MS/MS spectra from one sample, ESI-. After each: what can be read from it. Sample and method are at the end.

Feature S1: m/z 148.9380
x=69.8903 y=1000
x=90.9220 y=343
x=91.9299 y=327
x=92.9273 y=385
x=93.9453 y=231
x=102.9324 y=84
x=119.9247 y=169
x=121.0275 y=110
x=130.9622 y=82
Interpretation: Likely inorganic or metal-containing ion. The spectrum may be mixed. It comes off at 5.6 min. Collision energy 21.5.

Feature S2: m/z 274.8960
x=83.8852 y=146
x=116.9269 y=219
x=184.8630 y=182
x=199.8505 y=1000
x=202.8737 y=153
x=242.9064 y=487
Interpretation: Likely inorganic or metal-containing ion. It comes off at 5.6 min. Collision energy 21.5.

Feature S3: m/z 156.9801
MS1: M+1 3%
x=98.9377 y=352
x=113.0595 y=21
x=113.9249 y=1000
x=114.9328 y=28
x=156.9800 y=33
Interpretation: Likely inorganic or metal-containing ion. It comes off at 5.6 min. Collision energy 21.5.

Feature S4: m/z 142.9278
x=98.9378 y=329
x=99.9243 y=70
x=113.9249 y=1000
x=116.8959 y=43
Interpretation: Likely inorganic or metal-containing ion. It comes off at 5.6 min. Collision energy 21.5.

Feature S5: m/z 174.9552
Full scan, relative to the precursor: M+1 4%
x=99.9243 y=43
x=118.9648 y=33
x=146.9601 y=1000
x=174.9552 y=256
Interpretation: Likely inorganic or metal-containing ion. It comes off at 5.6 min. Collision energy 21.5.

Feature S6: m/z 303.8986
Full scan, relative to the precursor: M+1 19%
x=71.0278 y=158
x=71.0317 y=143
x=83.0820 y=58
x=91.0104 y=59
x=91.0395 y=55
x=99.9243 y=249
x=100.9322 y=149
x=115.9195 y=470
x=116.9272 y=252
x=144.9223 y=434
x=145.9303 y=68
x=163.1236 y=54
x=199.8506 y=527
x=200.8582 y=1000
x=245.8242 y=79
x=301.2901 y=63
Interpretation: Likely inorganic or metal-containing ion. It comes off at 5.6 min. Collision energy 21.5.

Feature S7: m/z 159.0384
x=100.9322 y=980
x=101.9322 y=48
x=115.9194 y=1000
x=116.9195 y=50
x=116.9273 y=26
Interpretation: Likely inorganic or metal-containing ion. The spectrum may be mixed. It comes off at 5.6 min. Collision energy 21.5.

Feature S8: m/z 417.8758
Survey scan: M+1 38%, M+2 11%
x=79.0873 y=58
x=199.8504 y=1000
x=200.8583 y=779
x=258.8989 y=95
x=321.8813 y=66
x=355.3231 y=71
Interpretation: Likely inorganic or metal-containing ion. It comes off at 5.6 min. Collision energy 21.5.

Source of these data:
Source: Solanum lycopersicum
Instrument: Thermo Q Exactive Plus Orbitrap
Preparation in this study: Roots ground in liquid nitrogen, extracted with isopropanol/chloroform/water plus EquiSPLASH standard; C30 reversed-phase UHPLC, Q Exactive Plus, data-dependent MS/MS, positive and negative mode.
Method: C30 reversed phase, negative mode
Treatment: hypoxia (48 h waterlogging)
Material: roots
Extract: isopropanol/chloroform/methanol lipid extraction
Strain: Moneymaker
Dataset: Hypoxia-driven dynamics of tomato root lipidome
